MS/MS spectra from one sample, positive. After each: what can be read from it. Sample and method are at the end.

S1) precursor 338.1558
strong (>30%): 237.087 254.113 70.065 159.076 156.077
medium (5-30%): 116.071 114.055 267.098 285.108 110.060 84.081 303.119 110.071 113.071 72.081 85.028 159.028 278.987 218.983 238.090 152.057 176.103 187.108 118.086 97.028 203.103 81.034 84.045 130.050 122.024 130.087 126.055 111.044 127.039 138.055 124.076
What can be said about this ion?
Ion formula probably C12H24N3O8+. Estimated probability 0.61. Elutes at 0.3 min.
Peak formulas, by exact mass: 303.119 = C12H19N2O7+ (H2O + NH3 lost); 285.108 = C12H17N2O6+ (2 H2O + NH3 lost); 267.098 = C12H15N2O5+ (H9NO3 lost); 254.113 = C11H16N3O4+ (CH8O4 lost); 237.087 = C11H13N2O4+ (CH11NO4 lost); 203.103 = C8H15N2O4+ (C4H9NO4 lost); 187.108 = C8H15N2O3+ (C4H9NO5 lost); 176.103 = C6H14N3O3+ (C6H10O5 lost); 159.076 = C6H11N2O3+ (C6H13NO5 lost); 159.028 = C4H5N3O4+•; 156.077 = C6H10N3O2+ (C6H14O6 lost); 152.057 = C7H8N2O2+•; 138.055 = C7H8NO2+; 130.087 = C6H12NO2+; 130.050 = C5H8NO3+; 127.039 = C6H7O3+; 126.055 = C6H8NO2+; 124.076 = C7H10NO+; 122.024 = C6H4NO2+; 118.086 = C5H12NO2+; 116.071 = C5H10NO2+; 114.055 = C5H8NO2+; 113.071 = C5H9N2O+; 111.044 = C6H7O2+; 110.071 = C5H8N3+; 110.060 = C6H8NO+; 97.028 = C5H5O2+; 85.028 = C4H5O2+; 84.081 = C5H10N+; 84.045 = C4H6NO+; 81.034 = C5H5O+; 72.081 = C4H10N+; 70.065 = C4H8N+

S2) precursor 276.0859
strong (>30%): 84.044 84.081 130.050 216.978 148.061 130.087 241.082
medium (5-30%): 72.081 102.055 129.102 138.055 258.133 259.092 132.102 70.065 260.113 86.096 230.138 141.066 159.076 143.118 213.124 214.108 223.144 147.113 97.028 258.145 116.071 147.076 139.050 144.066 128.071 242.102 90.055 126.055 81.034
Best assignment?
Small ions: 159.076 C6H11N2O3+, 148.061 C5H10NO4+, 147.113 C6H15N2O2+, 147.076 C5H11N2O3+, 144.066 C6H10NO3+, 143.118 C7H15N2O+, 141.066 C6H9N2O2+, 139.050 C6H7N2O2+, 138.055 C7H8NO2+, 132.102 C6H14NO2+, 130.087 C6H12NO2+, 130.050 C5H8NO3+, 129.102 C6H13N2O+, 128.071 C6H10NO2+, 126.055 C6H8NO2+, 116.071 C5H10NO2+, 102.055 C4H8NO2+, 97.028 C5H5O2+, 90.055 C3H8NO2+, 86.096 C5H12N+, 84.081 C5H10N+, 84.044 C4H6NO+, 81.034 C5H5O+, 72.081 C4H10N+, 70.065 C4H8N+. Often a marker: 86.096 (leucine or isoleucine immonium), 84.081 (lysine or pipecolate immonium), 84.044 (glutamate or glutamine fragment); isomers are possible. Formula candidates: C14H14NO5+ (61% of fragment height). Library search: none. Elutes at 0.3 min.

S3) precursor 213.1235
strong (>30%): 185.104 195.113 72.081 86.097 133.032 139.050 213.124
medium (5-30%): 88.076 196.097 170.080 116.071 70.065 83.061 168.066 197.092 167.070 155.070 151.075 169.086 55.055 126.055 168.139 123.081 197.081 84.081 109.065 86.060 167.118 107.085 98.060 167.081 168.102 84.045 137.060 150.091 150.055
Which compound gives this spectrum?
Composition C10H17N2O3+; not identified further. Estimated probability 1.00. Elutes at 0.8 min.
Structure candidates, most likely first: Metyrosine, CC(N)(Cc1ccc(O)cc1)C(=O)O as [M+NH4]+, p=0.27; Pro-Pro, O=C(O)C1CCCN1C(=O)C1CCCN1 as [M+H]+, p=0.05; something else, p=0.68
Peak formulas, by exact mass: 213.124 = precursor; 197.092 = C9H13N2O3+ (CH4 lost); 196.097 = C10H14NO3+ (NH3 lost); 195.113 = C10H15N2O2+ (H2O lost); 169.086 = C9H13O3+ (CH4N2 lost); 168.102 = C9H14NO2+ (CH3NO lost); 168.066 = C8H10NO3+ (C2H7N lost); 167.118 = C9H15N2O+ (CH2O2 lost); 167.081 = C8H11N2O2+ (C2H6O lost); 167.070 = C9H11O3+ (CH6N2 lost); 155.070 = C8H11O3+ (C2H6N2 lost); 151.075 = C9H11O2+ (CH6N2O lost); 150.091 = C9H12NO+ (CH5NO2 lost); 150.055 = C8H8NO2+ (C2H9NO lost); 139.050 = C6H7N2O2+ (C4H10O lost); 137.060 = C8H9O2+ (C2H8N2O lost); 126.055 = C6H8NO2+ (C4H9NO lost); 123.081 = C8H11O+ (C2H6N2O2 lost); 116.071 = C5H10NO2+ (C5H7NO lost); 109.065 = C7H9O+ (C3H8N2O2 lost); 107.085 = C8H11+ (C2H6N2O3 lost); 98.060 = C5H8NO+ (C5H9NO2 lost); 88.076 = C4H10NO+ (C6H7NO2 lost); 86.097 = C5H12N+ (C5H5NO3 lost); 86.060 = C4H8NO+ (C6H9NO2 lost); 84.081 = C5H10N+ (C5H7NO3 lost); 84.045 = C4H6NO+ (C6H11NO2 lost); 83.061 = C4H7N2+ (C6H10O3 lost); 72.081 = C4H10N+ (C6H7NO3 lost); 70.065 = C4H8N+ (C6H9NO3 lost); 55.055 = C4H7+ (C6H10N2O3 lost)

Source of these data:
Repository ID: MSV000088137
